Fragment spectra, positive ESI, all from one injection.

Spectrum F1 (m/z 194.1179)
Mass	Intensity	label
51.9013	18
58.0659	162	C3H8N+
107.0494	41	C7H7O+
135.0442	577	C8H7O2+
194.1173	1000	C11H16NO2+ precursor
Call: Tentatively (4-carboxyphenyl)methyl-trimethylazanium, C[N+](C)(C)Cc1ccc(C(=O)O)cc1 (C11H16NO2, [M]+). Retention time: 395 s.
Possible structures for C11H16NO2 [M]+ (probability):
  (4-carboxyphenyl)methyl-trimethylazanium, C[N+](C)(C)Cc1ccc(C(=O)O)cc1: 0.58
  (3-carboxyphenyl)methyl-trimethylazanium, C[N+](C)(C)Cc1cccc(C(=O)O)c1: 0.06
  other: 0.36

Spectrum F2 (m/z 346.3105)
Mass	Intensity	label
67.0550	56	C5H7+
69.0706	192	C5H9+
81.0705	81	C6H9+
84.0813	120	C5H10N+
86.0970	492	C5H12N+
95.0862	69	C7H11+
109.1019	53	C8H13+
112.0761	556	C6H10NO+
138.0914	45	C8H12NO+
346.3106	1000	C23H40NO+ precursor
Call: C23H40NO+; most likely C23H39NO as [M+H]+. No structure assigned. Class: Piperidines. Retention time: 416 s.

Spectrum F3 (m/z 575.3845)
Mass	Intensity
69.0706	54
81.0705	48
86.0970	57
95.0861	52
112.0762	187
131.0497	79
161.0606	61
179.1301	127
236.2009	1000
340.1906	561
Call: Candidate ion formulas, none certain: C36H51N2O4+ (score 0.69, explains 83%). If C36H51N2O4+: peaks explained: 340.1906 C21H26NO3+, 236.2009 C15H26NO+, 161.0606 C10H9O2+, 131.0497 C9H7O+, 112.0762 C6H10NO+, 95.0861 C7H11+, 86.0970 C5H12N+, 81.0705 C6H9+, 69.0706 C5H9+. Retention time: 321 s.

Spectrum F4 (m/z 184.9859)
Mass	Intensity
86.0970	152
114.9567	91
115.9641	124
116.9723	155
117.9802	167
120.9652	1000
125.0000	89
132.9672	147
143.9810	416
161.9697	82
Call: Likely inorganic or metal-containing ion. This scan alone may not settle the call. Retention time: 378 s.

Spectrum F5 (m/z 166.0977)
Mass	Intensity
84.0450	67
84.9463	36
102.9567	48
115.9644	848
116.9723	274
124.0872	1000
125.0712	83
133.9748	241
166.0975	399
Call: The ion is C8H12N3O+. This scan alone may not settle the call. Retention time: 399 s.

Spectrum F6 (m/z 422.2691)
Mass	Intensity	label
69.0706	291	C5H9+
84.0816	171	C5H10N+
86.0970	473	C5H12N+
112.0761	1000	C6H10NO+
135.0443	826	C8H7O2+
161.1327	114	C12H17+
184.0739	103
274.2173	155	C18H28NO+
309.1853	146	C21H25O2+
422.2694	789	C27H36NO3+ precursor
Call: C27H36NO3+; most likely C27H35NO3 as [M+H]+. No structure assigned. Retention time: 369 s.
Possible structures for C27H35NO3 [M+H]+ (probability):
  CC(C)=CCCC1=CCC(C=Cc2ccc3c(c2)OCO3)C(C(=O)N2CCCCC2)C1 (in silico): 0.10
  other: 0.90

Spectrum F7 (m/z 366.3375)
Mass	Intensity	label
77.1124	68
81.0703	114	C6H9+
83.0863	72	C6H11+
86.0970	820	C5H12N+
95.0861	114	C7H11+
112.0765	110	C6H10NO+
130.1255	68
348.3260	1000	C23H42NO+
366.3367	765	C23H44NO2+ precursor
Call: A weak lead: FA 18:1;O amide of piperidine, C23H43NO2, [M+H]+. Retention time: 373 s.

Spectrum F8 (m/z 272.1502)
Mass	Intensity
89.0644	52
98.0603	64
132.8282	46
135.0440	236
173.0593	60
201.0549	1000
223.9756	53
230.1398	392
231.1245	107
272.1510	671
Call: Mass differences fit C2H2O to 230.1398. Low-mass fragments fit 98.0603 C5H8NO+. Retention time: 432 s.

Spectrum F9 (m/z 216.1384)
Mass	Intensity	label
69.0705	22
86.0969	166	C5H12N+
103.0544	45	C8H7+
112.0759	50	C6H10NO+
131.0491	687	C9H7O+
216.1380	1000	C14H18NO+ precursor
Call: Tentatively N-Cinnamoylpiperidine, O=C(C=Cc1ccccc1)N1CCCCC1 (C14H17NO, [M+H]+). Class: Cinnamic acids and derivatives. Retention time: 251 s.
Possible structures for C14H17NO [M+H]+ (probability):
  N-Cinnamoylpiperidine, O=C(C=Cc1ccccc1)N1CCCCC1: 0.53
  other: 0.47

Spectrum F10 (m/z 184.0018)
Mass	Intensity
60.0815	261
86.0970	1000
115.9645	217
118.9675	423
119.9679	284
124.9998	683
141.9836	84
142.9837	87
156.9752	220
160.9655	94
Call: Likely inorganic or metal-containing ion. Retention time: 427 s.

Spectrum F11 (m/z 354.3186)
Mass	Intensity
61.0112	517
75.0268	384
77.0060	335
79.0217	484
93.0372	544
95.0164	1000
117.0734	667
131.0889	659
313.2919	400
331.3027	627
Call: Unassigned. Retention time: 424 s.

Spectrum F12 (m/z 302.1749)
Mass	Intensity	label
70.0658	67	C4H8N+
72.0815	766	C4H10N+
98.0605	241	C5H8NO+
135.0441	1000	C8H7O2+
154.1227	51	C9H16NO+
180.1383	121	C11H18NO+
187.0754	48	C12H11O2+
213.0910	120	C14H13O2+
231.1016	111	C14H15O3+
302.1750	461	C18H24NO3+ precursor
Call: Tentatively Piperamide-C7:1, O=C(CCCCC=Cc1ccc2c(c1)OCO2)N1CCCC1 (C18H23NO3, [M+H]+). Class: Benzodioxoles. Retention time: 282 s.
Possible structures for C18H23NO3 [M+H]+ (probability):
  Piperamide-C7:1, O=C(CCCCC=Cc1ccc2c(c1)OCO2)N1CCCC1: 0.63
  other: 0.37

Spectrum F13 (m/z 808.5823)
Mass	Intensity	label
67.0551	60	C5H7+
69.0709	51	C5H9+
81.0706	78	C6H9+
83.0865	51	C6H11+
86.0970	459	C5H12N+
95.0861	120	C7H11+
97.1019	47	C7H13+
146.9819	1000	C2H5NaO4P+
603.5353	50
625.5143	129
Call: C44H84NNaO8P+; most likely C44H84NO8P as [M+Na]+. No structure assigned. Class: Glycerophospholipids. Retention time: 433 s.

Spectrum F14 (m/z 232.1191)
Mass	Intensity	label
83.0611	375	C4H7N2+
91.9196	40
107.0610	105	C6H7N2+
124.0874	50	C6H10N3+
148.0869	274	C8H10N3+
150.0663	1000	C7H8N3O+
190.0970	55	C10H12N3O+
191.0928	31
232.1199	487	C11H14N5O+ precursor
Call: C11H14N5O+; most likely C11H13N5O as [M+H]+. No structure assigned. Retention time: 451 s.

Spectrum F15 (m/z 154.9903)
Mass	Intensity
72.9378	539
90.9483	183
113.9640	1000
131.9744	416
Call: Likely inorganic or metal-containing ion. Retention time: 404 s.

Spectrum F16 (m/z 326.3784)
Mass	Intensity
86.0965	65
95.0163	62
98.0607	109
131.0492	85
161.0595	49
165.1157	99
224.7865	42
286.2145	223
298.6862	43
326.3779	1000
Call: Ion formula probably C22H48N+. This scan alone may not settle the call. Retention time: 362 s.

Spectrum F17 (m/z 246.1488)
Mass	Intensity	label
69.0706	44	C5H9+
86.0971	161	C5H12N+
112.0761	115	C6H10NO+
133.0648	47	C9H9O+
161.0599	769	C10H9O2+
246.1491	1000	C15H20NO2+ precursor
Call: Tentatively 3-(4-methoxyphenyl)-1-piperidin-1-ylprop-2-en-1-one, COc1ccc(C=CC(=O)N2CCCCC2)cc1 (C15H19NO2, [M+H]+). Class: Cinnamic acids and derivatives. Retention time: 257 s.
Possible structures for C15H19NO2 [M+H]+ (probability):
  3-(4-methoxyphenyl)-1-piperidin-1-ylprop-2-en-1-one, COc1ccc(C=CC(=O)N2CCCCC2)cc1: 0.57
  other: 0.43

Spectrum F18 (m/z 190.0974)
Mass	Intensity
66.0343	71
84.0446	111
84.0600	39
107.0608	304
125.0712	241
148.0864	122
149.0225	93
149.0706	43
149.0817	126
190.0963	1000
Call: Mass differences fit C2H2O to 148.0864. Low-mass fragments fit 107.0608 C6H7N2+, 84.0446 C4H6NO+, 66.0343 C4H4N+. Commonly read as 84.0446 (glutamate or glutamine fragment), though other structures fit. Retention time: 459 s.

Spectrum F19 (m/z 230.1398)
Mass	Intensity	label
64.3639	39
77.1392	62
94.2107	40
112.7206	43
148.0863	225	C8H10N3+
189.1136	107	C10H13N4+
205.3727	50
230.1406	1000	C12H16N5+ precursor
Call: Ion formula probably C12H16N5+. This scan alone may not settle the call. Retention time: 494 s.

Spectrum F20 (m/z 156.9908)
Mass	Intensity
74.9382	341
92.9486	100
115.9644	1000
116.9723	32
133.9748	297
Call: Likely inorganic or metal-containing ion. Retention time: 369 s.

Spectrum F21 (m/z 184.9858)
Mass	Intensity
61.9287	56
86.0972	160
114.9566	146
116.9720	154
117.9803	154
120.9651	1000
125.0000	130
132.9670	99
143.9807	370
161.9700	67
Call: Likely inorganic or metal-containing ion. Retention time: 407 s.

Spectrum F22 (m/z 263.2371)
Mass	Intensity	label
67.0550	442	C5H7+
81.0705	787	C6H9+
83.0862	171	C6H11+
95.0860	759	C7H11+
109.1016	557	C8H13+
123.1170	232	C9H15+
133.1012	187	C10H13+
161.1326	185	C12H17+
245.2266	495	C18H29+
263.2370	1000	C18H31O+ precursor
Call: The ion is C18H31O+. Class: Fatty Acyls. Retention time: 321 s.

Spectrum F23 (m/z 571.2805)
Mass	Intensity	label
69.0706	223	C5H9+
86.0970	391	C5H12N+
112.0761	1000	C6H10NO+
135.0442	144	C8H7O2+
201.0547	388	C12H9O3+
260.1282	147	C15H18NO3+
286.1437	421	C17H20NO3+
458.1963	194	C28H28NO5+
486.1911	177	C29H28NO6+
571.2807	279	C34H39N2O6+ precursor
Call: C34H39N2O6+; most likely C34H38N2O6 as [M+H]+. No structure assigned. Class: Benzodioxoles. Retention time: 320 s.
Possible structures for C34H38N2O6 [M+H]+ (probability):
  O=C(C1C=CC(c2ccc3c(c2)OCO3)C(C(=O)N2CCCCC2)C1C=Cc1ccc2c(c1)OCO2)N1CCCCC1: 0.18
  Pipercyclobutanamide A(rel), O=C(C=CC1C(C=Cc2ccc3c(c2)OCO3)C(C(=O)N2CCCCC2)C1c1ccc2c(c1)OCO2)N1CCCCC1: 0.09
  O=C(C1C=CC(c2ccc3c(c2)OCO3)C(C=Cc2ccc3c(c2)OCO3)C1C(=O)N1CCCCC1)N1CCCCC1: 0.09
  O=C(C=CC1C(c2ccc3c(c2)OCO3)C=CC(C(=O)N2CCCCC2)C1c1ccc2c(c1)OCO2)N1CCCCC1: 0.08
  O=C(C=CC1C(c2ccc3c(c2)OCO3)C(C=CC(=O)N2CCCCC2)C1c1ccc2c(c1)OCO2)N1CCCCC1: 0.03
  other: 0.53

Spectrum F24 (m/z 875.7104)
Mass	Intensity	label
57.0707	343	C4H9+
67.0549	777	C5H7+
69.0706	336	C5H9+
71.0863	376	C5H11+
81.0705	1000	C6H9+
93.0704	582	C7H9+
95.0860	999	C7H11+
107.0860	366	C8H11+
109.1016	488	C8H13+
875.7104	374	C55H96NaO6+ precursor
Call: Ion formula probably C55H96NaO6+. Retention time: 482 s.

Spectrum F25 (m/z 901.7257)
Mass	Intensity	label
67.0550	702	C5H7+
69.0706	441	C5H9+
79.0548	437	C6H7+
81.0705	1000	C6H9+
93.0704	501	C7H9+
95.0860	874	C7H11+
107.0859	292	C8H11+
109.1016	403	C8H13+
121.1014	439	C9H13+
135.1171	294	C10H15+
Call: Ion formula probably C57H98NaO6+. Retention time: 496 s.

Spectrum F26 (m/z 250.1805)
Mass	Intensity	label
57.0706	78	C4H9+
71.0926	27
84.0818	29	C5H10N+
85.0654	127	C5H9O+
86.0970	167	C5H12N+
112.0763	28	C6H10NO+
137.0960	52	C9H13O+
165.0910	48	C10H13O2+
233.0955	43
250.1802	1000	C15H24NO2+ precursor
Call: A weak lead: FA 10:3;O amide of piperidine, C15H23NO2, [M+H]+. Retention time: 263 s.

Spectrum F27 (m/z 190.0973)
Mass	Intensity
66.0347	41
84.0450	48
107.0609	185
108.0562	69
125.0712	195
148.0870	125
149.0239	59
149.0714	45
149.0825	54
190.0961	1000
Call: Mass differences fit C2H2O to 148.0870. Candidate ion formulas, none certain: C10H12N3O+ (score 0.88, explains 62%). If right, neutral C10H11N3O, [M+H]+. If C10H12N3O+: fragments: 149.0714 C8H9N2O+, 148.0870 C8H10N3+, 125.0712 C6H9N2O+, 108.0562 C5H6N3+, 107.0609 C6H7N2+, 84.0450 C4H6NO+, 66.0347 C4H4N+. Retention time: 427 s.

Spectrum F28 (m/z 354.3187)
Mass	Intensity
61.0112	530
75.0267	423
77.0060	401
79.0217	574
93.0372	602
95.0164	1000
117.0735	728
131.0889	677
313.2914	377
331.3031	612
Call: Unknown. Retention time: 397 s.

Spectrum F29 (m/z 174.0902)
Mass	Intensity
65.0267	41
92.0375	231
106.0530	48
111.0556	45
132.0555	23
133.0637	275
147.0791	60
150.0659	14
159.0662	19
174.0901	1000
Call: Mass differences fit HCN to 147.0791. Low-mass fragments fit 132.0555 C7H6N3+. Retention time: 475 s.

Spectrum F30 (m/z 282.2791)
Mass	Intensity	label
57.0707	316	C4H9+
69.0708	104	C5H9+
71.0865	61	C5H11+
74.0972	392	C4H12N+
142.1233	74	C8H16NO+
156.1385	81	C9H18NO+
231.9007	117
235.8815	53
259.8949	68
282.2791	1000	C18H36NO+ precursor
Call: C18H36NO+; most likely C18H35NO as [M+H]+. No structure assigned. Retention time: 369 s.

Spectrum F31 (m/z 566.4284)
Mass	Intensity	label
86.0970	870	C5H12N+
154.1591	69	C10H20N+
199.1806	683	C11H23N2O+
227.1754	1000	C12H23N2O2+
267.2430	107	C16H31N2O+
295.2381	156	C17H31N2O2+
340.2595	518	C18H34N3O3+
408.3224	68	C23H42N3O3+
425.3488	99	C23H45N4O3+
453.3436	193	C24H45N4O4+
Call: [M+H]+ of C30H55N5O5; a weak lead is Viscumamide, CCC(C)C1NC(=O)C(CC(C)C)NC(=O)C(C(C)CC)NC(=O)C(CC(C)C)NC(=O)C(CC(C)C)NC1=O or something close to it. Class: Carboxylic acids and derivatives. Retention time: 322 s.
Possible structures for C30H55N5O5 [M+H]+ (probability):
  CC(C)CC1NC(=O)C(CC(C)C)NC(=O)C(CC(C)C)NC(=O)C(CC(C)C)NC(=O)C(CC(C)C)NC1=O: 0.19
  Viscumamide, CCC(C)C1NC(=O)C(CC(C)C)NC(=O)C(C(C)CC)NC(=O)C(CC(C)C)NC(=O)C(CC(C)C)NC1=O: 0.13
  Clavatustide C, CCC(C)C1NC(=O)C(CC(C)C)NC(=O)C(CC(C)C)NC(=O)C(CC(C)C)NC(=O)C(C(C)CC)NC1=O: 0.07
  Cyclo-(L-Ile-Leu-Leu-Leu-Leu), CCC(C)C1NC(=O)C(CC(C)C)NC(=O)C(CC(C)C)NC(=O)C(CC(C)C)NC(=O)C(CC(C)C)NC1=O: 0.07
  other: 0.54

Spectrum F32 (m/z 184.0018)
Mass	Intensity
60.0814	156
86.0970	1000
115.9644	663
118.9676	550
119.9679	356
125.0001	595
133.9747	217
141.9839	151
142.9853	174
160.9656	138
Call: Likely inorganic or metal-containing ion. Retention time: 383 s.

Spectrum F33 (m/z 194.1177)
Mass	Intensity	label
58.0660	151	C3H8N+
111.9686	31
135.0443	601	C8H7O2+
135.0914	32
136.0865	38
151.0976	24
152.0813	40
152.0923	38
172.8349	27
194.1168	1000	C11H16NO2+ precursor
Call: C11H16NO2+; most likely C11H15NO2 as [M+H]+. No structure assigned. This scan alone may not settle the call. Retention time: 425 s.
Possible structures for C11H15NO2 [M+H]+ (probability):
  1,3-Benzodioxolylbutanamine, CCC(N)Cc1ccc2c(c1)OCO2: 0.10
  3-[[ethyl(methyl)amino]methyl]benzoic acid, CCN(C)Cc1cccc(C(=O)O)c1: 0.03
  CNC(C)Cc1cccc(C(=O)O)c1 (in silico): 0.03
  other: 0.84

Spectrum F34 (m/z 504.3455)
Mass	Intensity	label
69.0709	70	C5H9+
71.0738	79
83.0862	40	C6H11+
86.0971	733	C5H12N+
95.0864	46	C7H11+
125.0003	190	C2H6O4P+
163.0156	233	C5H8O4P+
184.0741	81	C5H15NO4P+
445.2724	131	C23H42O6P+
504.3458	1000	C26H51NO6P+ precursor
Call: Ion formula probably C26H51NO6P+. Class: Glycerophospholipids. Retention time: 382 s.

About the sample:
Study organism: Homo sapiens
Instrument: Q Exactive
Extract: methanol-water (1:1)
Method: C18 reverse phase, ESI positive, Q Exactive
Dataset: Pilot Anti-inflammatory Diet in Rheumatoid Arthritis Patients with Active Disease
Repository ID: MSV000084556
